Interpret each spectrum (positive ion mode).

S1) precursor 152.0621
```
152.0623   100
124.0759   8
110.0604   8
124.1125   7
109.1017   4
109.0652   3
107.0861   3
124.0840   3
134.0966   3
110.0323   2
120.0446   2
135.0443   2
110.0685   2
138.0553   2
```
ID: No confident formula. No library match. tR 6.9 min.

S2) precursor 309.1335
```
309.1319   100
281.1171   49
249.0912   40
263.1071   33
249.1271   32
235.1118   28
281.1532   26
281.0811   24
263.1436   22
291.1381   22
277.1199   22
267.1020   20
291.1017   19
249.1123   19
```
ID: Ion formula C16H21O6+; adduct and structure open. Another ion of the same compound would help confirm this. tR 7.0 min.

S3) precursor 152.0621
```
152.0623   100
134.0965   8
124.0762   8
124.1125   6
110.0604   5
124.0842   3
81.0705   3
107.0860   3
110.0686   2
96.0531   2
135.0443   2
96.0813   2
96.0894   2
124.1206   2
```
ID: No confident formula. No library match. tR 7.0 min.

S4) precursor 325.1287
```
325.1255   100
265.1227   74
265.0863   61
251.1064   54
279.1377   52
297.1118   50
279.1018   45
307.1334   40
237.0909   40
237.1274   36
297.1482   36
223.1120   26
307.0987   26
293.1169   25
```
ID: Ion formula probably C16H21O7+. The call may need more than this one scan. tR 7.0 min.

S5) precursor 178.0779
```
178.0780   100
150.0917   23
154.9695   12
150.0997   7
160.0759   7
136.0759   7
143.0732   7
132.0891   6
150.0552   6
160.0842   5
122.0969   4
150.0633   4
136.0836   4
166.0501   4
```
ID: No confident formula. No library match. tR 7.0 min.

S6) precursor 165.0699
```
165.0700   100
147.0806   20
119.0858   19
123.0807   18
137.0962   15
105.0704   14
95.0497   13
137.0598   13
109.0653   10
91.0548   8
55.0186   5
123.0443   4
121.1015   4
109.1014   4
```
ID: Fragments with one fitting formula: 91.0548 C7H7+. No confident formula. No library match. tR 7.1 min.

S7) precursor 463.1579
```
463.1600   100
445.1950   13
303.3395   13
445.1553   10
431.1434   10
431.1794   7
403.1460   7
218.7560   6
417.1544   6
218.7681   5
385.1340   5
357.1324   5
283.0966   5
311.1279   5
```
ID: Ion formula probably C21H28NaO10+. tR 7.1 min.

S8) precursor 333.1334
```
333.1333   100 [C18H21O6+ (precursor)]
287.1269   22
273.1121   21 [C16H17O4+ (loss of C2H4O2)]
227.1066   16 [C15H15O2+ (loss of C3H6O4)]
315.1230   15 [C18H19O5+ (loss of H2O)]
213.0911   15 [C14H13O2+ (loss of C4H8O4)]
301.1221   14
245.1175   13 [C15H17O3+ (loss of C3H4O3)]
255.1011   13
231.1019   12 [C14H15O3+ (loss of C4H6O3)]
259.0964   12 [C15H15O4+ (loss of C3H6O2)]
241.0857   11 [C15H13O3+ (loss of C3H8O3)]
241.1222   11 [C16H17O2+ (loss of C2H4O4)]
199.1118   11 [C14H15O+ (loss of C4H6O5)]
```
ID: Ion formula C18H21O6+; adduct and structure open. tR 7.1 min.

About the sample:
Listed for the study as a whole: Synechococcus, environmental samples
Instrument: Orbitrap QExactive HF
Preparation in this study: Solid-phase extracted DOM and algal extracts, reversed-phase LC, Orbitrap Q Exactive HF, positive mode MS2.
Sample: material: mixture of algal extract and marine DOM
Study: DOM Interlab-LCMS 2021 - lab15
MassIVE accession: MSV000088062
